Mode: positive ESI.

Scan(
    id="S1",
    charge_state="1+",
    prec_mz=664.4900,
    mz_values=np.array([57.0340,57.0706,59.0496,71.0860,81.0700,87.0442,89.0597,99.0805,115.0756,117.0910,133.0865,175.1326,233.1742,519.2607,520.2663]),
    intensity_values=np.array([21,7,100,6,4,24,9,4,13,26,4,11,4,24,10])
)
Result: Low-mass fragments fit 87.0442 C4H7O2+, 59.0496 C3H7O+, 57.0340 C3H5O+. Candidate ion formulas, none certain: C35H71NO8P+ (score 0.48, explains 84%). It comes off at 5.6 min.

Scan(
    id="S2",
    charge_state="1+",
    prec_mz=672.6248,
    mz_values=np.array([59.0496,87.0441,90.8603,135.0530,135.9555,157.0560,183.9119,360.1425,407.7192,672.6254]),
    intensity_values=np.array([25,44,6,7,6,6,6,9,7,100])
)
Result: A weak lead: Cer 42:1;O2, C42H83NO3, [M+Na]+. This ion alone may not settle the call. Confidence 0.55. It comes off at 6.3 min.

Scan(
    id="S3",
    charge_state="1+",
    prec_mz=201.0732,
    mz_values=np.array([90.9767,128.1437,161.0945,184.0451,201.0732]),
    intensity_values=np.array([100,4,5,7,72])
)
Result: Tentative composition C8H10N4NaO+. This ion alone may not settle the call. It comes off at 7.1 min.

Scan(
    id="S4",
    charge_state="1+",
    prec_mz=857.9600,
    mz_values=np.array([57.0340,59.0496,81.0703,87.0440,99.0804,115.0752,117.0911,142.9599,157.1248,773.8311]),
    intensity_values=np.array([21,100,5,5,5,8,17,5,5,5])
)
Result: Low-mass fragments fit 81.0703 C6H9+, 59.0496 C3H7O+, 57.0340 C3H5O+. It comes off at 7.4 min.

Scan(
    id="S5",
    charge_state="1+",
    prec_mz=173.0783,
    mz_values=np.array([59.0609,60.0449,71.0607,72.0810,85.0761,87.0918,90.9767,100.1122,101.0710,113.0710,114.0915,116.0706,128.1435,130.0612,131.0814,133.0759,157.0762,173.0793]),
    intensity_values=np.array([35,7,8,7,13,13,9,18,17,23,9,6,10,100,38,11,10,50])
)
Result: Low-mass fragments fit 113.0710 C5H9N2O+, 101.0710 C4H9N2O+, 71.0607 C3H7N2+. It comes off at 7.7 min.

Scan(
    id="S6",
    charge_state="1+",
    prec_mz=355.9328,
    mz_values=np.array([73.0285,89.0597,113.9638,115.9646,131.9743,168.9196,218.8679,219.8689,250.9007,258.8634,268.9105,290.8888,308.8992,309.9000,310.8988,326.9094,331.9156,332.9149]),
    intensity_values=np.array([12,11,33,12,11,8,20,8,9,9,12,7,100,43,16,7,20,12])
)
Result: Reads as inorganic or metal-containing ion. Confidence 0.80. It comes off at 7.8 min.

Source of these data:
Organism: Homo sapiens
Acquired on: Q Exactive
Study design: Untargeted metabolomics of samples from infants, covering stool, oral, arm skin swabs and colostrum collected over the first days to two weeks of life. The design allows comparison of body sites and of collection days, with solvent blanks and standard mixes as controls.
Extract: ethanol-water (9:1)
Method: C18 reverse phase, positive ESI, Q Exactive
Material: feces
Time: day 6
Keywords: SEED, untargeted metabolomics, fecal
